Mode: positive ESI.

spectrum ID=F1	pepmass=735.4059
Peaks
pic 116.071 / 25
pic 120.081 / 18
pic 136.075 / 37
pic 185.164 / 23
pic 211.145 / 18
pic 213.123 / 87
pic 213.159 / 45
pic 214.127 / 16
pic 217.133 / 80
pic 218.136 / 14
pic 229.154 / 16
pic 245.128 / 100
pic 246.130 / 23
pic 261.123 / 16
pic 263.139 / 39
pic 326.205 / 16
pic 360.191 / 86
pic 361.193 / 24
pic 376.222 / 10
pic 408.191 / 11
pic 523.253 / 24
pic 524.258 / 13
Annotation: [M+H]+ of C39H54N6O8; a weak lead is CC(C)CC(N)C(=O)NC(C(=O)NC(Cc1ccc(O)cc1)C(=O)N1CCCC1C(=O)NC(Cc1ccccc1)C(=O)N1CCCC1C(=O)O)C(C)C or something close to it. Likely class: Polypeptides. Confidence 0.52. Observed at 244 s.
Peak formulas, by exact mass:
116.071 = C5H10NO2+
120.081 = C8H10N+
136.075 = C8H10NO+
185.164 = C10H21N2O+
211.145 = C11H19N2O2+
213.123 = C10H17N2O3+
213.159 = C11H21N2O2+
217.133 = C13H17N2O+
229.154 = C11H21N2O3+
245.128 = C14H17N2O2+
261.123 = C14H17N2O3+
263.139 = C14H19N2O3+
Candidates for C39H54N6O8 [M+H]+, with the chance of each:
CC(C)CC(N)C(=O)NC(C(=O)NC(Cc1ccc(O)cc1)C(=O)N1CCCC1C(=O)NC(Cc1ccccc1)C(=O)N1CCCC1C(=O)O)C(C)C: 0.38
CCC(C)C(NC(=O)C(N)C(C)C)C(=O)NC(Cc1ccc(O)cc1)C(=O)N1CCCC1C(=O)NC(Cc1ccccc1)C(=O)N1CCCC1C(=O)O (in silico): 0.03
not listed: 0.59

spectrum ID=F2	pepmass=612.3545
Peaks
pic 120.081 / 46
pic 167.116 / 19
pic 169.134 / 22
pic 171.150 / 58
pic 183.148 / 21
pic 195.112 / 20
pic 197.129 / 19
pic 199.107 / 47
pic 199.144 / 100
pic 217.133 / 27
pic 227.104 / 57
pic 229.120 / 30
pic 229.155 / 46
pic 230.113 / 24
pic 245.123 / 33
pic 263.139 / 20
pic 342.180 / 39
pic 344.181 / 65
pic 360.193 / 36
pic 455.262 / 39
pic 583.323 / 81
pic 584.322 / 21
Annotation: Mass differences fit C2H4 to 584.322. Observed at 259 s.

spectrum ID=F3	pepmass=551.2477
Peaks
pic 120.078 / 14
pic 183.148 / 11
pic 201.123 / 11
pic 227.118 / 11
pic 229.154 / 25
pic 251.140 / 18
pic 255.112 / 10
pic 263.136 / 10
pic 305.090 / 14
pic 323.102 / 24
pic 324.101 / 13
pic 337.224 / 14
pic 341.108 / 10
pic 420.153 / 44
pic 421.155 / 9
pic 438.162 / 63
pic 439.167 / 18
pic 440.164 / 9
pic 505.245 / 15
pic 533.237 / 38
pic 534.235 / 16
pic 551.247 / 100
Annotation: Ion C27H36N4NaO7+, likely [M+Na]+ of C27H36N4O7; structure open. A better scan would help confirm this. Confidence 0.80. Observed at 270 s.
Peak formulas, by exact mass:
324.101 = C17H14N3O4+
505.245 = C26H34N4NaO5+
533.237 = C27H34N4NaO6+
551.247 = C27H36N4NaO7+ precursor

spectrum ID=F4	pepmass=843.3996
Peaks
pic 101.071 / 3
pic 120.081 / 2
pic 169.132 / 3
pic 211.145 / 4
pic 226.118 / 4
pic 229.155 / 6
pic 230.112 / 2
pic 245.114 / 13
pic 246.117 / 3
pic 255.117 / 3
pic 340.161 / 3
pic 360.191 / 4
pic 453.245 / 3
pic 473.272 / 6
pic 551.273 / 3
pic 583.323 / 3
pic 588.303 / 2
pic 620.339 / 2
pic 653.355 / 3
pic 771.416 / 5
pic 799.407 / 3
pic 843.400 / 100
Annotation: Ion C41H56N8NaO10+, likely [M+Na]+ of C41H56N8O10; structure open. Another ion of the same compound would help confirm this. Confidence 0.73. Observed at 270 s.
Peak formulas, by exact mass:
101.071 = C4H9N2O+
120.081 = C8H10N+
799.407 = C40H56N8NaO8+
843.400 = C41H56N8NaO10+ precursor

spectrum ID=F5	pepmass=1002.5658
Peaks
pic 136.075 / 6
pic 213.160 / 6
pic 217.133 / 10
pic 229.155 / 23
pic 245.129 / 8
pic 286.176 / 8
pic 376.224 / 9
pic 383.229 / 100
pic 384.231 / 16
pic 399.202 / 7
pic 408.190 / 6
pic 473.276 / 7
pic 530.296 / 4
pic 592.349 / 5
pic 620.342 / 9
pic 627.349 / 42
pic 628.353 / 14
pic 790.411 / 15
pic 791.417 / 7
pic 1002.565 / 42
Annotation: Ion C52H76N9O11+, likely [M+H]+ of C52H75N9O11; structure open. Confidence 0.88. Observed at 259 s.
Peak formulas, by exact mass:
136.075 = C8H10NO+
213.160 = C11H21N2O2+
217.133 = C13H17N2O+
229.155 = C11H21N2O3+
1002.565 = C52H76N9O11+ precursor

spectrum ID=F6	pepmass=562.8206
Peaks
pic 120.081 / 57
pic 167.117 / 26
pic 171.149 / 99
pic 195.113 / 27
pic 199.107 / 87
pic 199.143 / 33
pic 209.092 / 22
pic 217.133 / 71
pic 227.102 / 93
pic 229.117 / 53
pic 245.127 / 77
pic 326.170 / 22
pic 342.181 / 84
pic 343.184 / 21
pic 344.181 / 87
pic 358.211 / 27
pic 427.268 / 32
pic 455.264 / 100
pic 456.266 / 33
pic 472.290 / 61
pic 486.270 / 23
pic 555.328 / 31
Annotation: Unassigned. Observed at 245 s.

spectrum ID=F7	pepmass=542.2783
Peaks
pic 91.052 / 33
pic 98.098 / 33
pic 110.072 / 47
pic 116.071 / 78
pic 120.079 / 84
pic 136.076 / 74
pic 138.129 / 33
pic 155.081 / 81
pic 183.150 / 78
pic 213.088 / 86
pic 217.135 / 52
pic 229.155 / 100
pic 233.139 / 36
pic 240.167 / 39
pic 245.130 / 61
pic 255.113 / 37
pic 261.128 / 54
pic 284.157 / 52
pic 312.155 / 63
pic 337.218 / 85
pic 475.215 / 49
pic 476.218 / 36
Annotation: Small ions: 138.129 C9H16N+, 116.071 C5H10NO2+, 98.098 C6H12N+. Observed at 284 s.

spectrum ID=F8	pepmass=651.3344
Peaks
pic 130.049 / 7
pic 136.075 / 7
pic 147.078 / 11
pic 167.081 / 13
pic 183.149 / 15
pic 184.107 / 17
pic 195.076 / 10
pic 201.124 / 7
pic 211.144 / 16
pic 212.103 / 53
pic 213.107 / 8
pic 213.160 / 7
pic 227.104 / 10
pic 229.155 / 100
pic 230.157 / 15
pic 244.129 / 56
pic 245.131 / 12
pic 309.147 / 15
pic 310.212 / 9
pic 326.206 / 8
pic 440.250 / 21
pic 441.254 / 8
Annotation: Ion C30H47N6O10+, likely [M+H]+ of C30H46N6O10; structure open. A better scan would help confirm this. Confidence 0.85. Observed at 243 s.
Peak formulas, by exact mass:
130.049 = C5H8NO3+
136.075 = C8H10NO+
147.078 = C5H11N2O3+
167.081 = C8H11N2O2+
183.149 = C10H19N2O+
195.076 = C9H11N2O3+
201.124 = C9H17N2O3+
211.144 = C11H19N2O2+
212.103 = C9H14N3O3+
213.160 = C11H21N2O2+
229.155 = C11H21N2O3+
244.129 = C10H18N3O4+

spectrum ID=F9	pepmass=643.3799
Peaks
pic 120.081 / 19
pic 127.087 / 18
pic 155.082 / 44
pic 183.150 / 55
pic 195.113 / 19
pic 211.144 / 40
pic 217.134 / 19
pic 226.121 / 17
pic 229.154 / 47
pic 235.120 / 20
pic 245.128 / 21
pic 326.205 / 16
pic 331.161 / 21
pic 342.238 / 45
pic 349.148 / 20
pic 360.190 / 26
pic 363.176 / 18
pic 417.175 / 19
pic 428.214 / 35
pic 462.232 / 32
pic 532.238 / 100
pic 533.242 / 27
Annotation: Ion C33H51N6O7+, likely [M+H]+ of C33H50N6O7; structure open. Confidence 0.89. Observed at 253 s.
Peak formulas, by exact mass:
120.081 = C8H10N+
127.087 = C6H11N2O+
155.082 = C7H11N2O2+
183.150 = C10H19N2O+
195.113 = C10H15N2O2+
211.144 = C11H19N2O2+
217.134 = C13H17N2O+
229.154 = C11H21N2O3+
245.128 = C14H17N2O2+
331.161 = C13H23N4O6+
363.176 = C16H23N6O4+
417.175 = C20H25N4O6+
462.232 = C22H32N5O6+
Candidates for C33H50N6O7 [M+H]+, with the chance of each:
CCC(C)C(NC(=O)C1CCCN1C(=O)C(Cc1ccccc1)NC(=O)C1CCCN1C(=O)CN)C(=O)NC(CC(C)C)C(=O)O: 0.09
CCC(C)C(NC(=O)C(NC(=O)C1CCCN1C(=O)C(Cc1ccccc1)NC(=O)C1CCCN1C(=O)CN)C(C)CC)C(=O)O: 0.08
not listed: 0.83

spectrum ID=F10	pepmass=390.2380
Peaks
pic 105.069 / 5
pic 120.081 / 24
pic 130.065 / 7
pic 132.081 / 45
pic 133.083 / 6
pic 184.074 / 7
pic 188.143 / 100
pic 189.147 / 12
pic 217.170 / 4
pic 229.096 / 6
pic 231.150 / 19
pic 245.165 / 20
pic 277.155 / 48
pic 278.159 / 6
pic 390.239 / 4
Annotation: Tentative composition C21H32N3O4+. Confidence 0.78. Observed at 258 s.
Peak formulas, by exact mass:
105.069 = C8H9+
120.081 = C8H10N+
130.065 = C9H8N+
132.081 = C9H10N+
184.074 = C12H10NO+
188.143 = C13H18N+
217.170 = C14H21N2+
229.096 = C13H13N2O2+
231.150 = C14H19N2O+
245.165 = C15H21N2O+
277.155 = C15H21N2O3+
390.239 = C21H32N3O4+ precursor

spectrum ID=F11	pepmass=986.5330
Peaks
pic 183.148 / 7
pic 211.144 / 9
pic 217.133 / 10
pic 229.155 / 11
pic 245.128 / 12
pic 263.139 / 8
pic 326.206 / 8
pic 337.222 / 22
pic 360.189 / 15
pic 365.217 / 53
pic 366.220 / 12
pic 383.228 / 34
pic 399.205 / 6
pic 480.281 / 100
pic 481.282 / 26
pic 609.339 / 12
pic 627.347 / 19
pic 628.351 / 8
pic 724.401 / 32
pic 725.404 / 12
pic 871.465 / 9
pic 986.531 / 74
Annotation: [M+H]+ of C51H71N9O11; a weak lead is CCC(C)C(NC(=O)C1CCCN1C(=O)CNC(=O)C1CCCN1C(=O)C(Cc1ccccc1)NC(=O)C1CCCN1C(=O)C(Cc1ccc(O)cc1)NC(=O)C(N)C(C)C)C(=O)N1CCCC1C(=O)O or something close to it. Likely class: Carboxylic acids and derivatives. Confidence 0.52. Observed at 250 s.
Peak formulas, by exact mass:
217.133 = C13H17N2O+
986.531 = C51H72N9O11+ precursor
Candidates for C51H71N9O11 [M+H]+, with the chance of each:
CCC(C)C(NC(=O)C1CCCN1C(=O)CNC(=O)C1CCCN1C(=O)C(Cc1ccccc1)NC(=O)C1CCCN1C(=O)C(Cc1ccc(O)cc1)NC(=O)C(N)C(C)C)C(=O)N1CCCC1C(=O)O: 0.52
CC(C)CC(NC(=O)C1CCCN1C(=O)CNC(=O)C1CCCN1C(=O)C(Cc1ccccc1)NC(=O)C1CCCN1C(=O)C(Cc1ccc(O)cc1)NC(=O)C(N)C(C)C)C(=O)N1CCCC1C(=O)O (in silico): 0.03
not listed: 0.45

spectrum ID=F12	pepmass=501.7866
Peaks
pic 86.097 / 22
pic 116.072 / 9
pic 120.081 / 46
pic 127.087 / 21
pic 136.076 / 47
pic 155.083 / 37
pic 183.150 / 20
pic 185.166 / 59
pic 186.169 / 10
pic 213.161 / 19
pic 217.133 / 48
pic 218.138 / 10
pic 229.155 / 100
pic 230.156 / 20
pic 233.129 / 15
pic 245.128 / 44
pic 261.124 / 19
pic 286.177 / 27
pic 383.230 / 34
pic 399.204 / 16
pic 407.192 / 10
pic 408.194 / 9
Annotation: Small ions: 116.072 C5H10NO2+, 86.097 C5H12N+. Possible markers: 86.097 (leucine or isoleucine immonium). Observed at 258 s.

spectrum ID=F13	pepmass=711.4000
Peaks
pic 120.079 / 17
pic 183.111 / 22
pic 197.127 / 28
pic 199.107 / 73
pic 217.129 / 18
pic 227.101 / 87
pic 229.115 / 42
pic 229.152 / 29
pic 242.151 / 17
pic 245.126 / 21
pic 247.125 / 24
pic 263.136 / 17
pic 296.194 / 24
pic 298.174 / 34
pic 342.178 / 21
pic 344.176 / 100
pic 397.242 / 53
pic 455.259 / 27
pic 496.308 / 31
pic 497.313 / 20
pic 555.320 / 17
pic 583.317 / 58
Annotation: Unknown. Observed at 263 s.

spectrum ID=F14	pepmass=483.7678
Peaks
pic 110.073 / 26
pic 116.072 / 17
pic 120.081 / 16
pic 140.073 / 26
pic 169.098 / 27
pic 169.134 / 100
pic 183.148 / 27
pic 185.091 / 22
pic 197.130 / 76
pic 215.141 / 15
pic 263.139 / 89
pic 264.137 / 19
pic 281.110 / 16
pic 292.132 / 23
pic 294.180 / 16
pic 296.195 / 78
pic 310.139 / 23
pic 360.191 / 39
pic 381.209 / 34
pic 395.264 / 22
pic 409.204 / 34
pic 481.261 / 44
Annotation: Small ions: 116.072 C5H10NO2+. Observed at 259 s.

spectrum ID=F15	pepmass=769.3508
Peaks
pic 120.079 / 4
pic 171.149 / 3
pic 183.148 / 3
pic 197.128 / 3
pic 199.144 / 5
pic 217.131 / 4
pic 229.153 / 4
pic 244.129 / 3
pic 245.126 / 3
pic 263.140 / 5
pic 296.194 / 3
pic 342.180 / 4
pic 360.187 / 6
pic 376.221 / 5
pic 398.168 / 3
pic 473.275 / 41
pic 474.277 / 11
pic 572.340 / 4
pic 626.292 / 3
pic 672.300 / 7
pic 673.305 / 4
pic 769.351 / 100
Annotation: Ion C39H50N6NaO9+, likely [M+Na]+ of C39H50N6O9; structure open. Another ion of the same compound would help confirm this. Confidence 0.84. Observed at 261 s.
Peak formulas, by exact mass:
171.149 = C9H19N2O+
769.351 = C39H50N6NaO9+ precursor

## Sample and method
Source given for the study: environmental samples
Mass spectrometer: maXis
Preparation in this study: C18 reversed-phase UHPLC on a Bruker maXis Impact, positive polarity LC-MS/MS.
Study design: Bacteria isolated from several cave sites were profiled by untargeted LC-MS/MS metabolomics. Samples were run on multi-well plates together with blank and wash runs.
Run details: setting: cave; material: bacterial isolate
Dataset: Cave Bacteria Metabolic Profiling
